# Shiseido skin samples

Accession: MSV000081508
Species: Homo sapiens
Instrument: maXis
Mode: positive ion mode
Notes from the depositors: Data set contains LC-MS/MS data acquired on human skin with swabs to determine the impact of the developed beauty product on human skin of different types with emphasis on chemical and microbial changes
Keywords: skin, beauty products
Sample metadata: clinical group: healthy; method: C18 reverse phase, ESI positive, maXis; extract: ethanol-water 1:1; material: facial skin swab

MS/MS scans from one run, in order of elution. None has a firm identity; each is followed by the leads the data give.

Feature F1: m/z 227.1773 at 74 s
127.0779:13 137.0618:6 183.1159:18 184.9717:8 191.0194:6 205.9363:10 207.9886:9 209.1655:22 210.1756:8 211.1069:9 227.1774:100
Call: Best ion formula, uncertain: C12H23N2O2+. This scan alone may not settle the call.

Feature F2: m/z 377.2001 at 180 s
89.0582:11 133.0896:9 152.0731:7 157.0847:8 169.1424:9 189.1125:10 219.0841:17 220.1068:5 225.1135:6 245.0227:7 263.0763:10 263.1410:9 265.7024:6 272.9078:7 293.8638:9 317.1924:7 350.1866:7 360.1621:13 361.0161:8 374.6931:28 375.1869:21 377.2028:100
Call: Mass differences fit HCN to 350.1866. By mass alone: 89.0582 C4H9O2+.

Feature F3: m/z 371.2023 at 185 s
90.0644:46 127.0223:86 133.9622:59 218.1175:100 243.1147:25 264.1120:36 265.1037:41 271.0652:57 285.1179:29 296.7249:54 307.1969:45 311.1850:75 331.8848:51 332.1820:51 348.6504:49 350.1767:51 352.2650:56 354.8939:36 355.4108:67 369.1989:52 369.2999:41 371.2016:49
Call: Best ion formula, uncertain: C19H31O7+. This scan alone may not settle the call. Some main peaks are unassigned, so the spectrum may be mixed.

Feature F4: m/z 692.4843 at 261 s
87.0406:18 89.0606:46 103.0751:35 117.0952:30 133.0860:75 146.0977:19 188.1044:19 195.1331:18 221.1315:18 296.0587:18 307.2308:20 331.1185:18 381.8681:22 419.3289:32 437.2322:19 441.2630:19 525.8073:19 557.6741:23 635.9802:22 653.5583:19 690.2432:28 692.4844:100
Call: By mass alone: 89.0606 C4H9O2+. Tentative formulas, best first: C36H71NO9P+ (score 0.14, explains 62%).

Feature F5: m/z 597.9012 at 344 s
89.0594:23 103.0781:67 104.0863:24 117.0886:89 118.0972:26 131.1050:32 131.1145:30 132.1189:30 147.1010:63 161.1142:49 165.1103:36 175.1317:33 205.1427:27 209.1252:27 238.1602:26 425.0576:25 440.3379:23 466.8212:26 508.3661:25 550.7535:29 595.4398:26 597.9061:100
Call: By mass alone: 118.0972 C4H12N3O+, 89.0594 C4H9O2+.

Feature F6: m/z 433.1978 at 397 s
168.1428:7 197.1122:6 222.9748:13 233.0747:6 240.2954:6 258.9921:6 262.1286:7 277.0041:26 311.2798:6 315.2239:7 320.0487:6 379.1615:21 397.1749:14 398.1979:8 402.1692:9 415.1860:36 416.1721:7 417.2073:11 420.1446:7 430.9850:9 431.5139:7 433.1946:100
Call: Mass differences fit NH3 to 416.1721, H2O to 415.1860, 2 H2O to 397.1749.

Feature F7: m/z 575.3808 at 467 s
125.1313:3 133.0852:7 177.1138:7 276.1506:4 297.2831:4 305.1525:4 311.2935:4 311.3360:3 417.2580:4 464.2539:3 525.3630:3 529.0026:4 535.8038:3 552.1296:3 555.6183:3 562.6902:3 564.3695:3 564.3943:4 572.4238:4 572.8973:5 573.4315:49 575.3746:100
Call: By mass alone: 125.1313 C9H17+.

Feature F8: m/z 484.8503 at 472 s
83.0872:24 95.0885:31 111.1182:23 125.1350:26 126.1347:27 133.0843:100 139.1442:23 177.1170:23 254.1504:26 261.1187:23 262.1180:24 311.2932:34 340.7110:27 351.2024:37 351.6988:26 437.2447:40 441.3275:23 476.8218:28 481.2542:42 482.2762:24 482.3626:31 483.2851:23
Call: By mass alone: 111.1182 C8H15+, 83.0872 C6H11+.

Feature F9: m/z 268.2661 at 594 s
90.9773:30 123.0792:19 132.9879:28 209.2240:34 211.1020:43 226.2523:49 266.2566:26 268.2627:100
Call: Ion formula C17H34NO+; adduct and structure open. This scan alone may not settle the call.
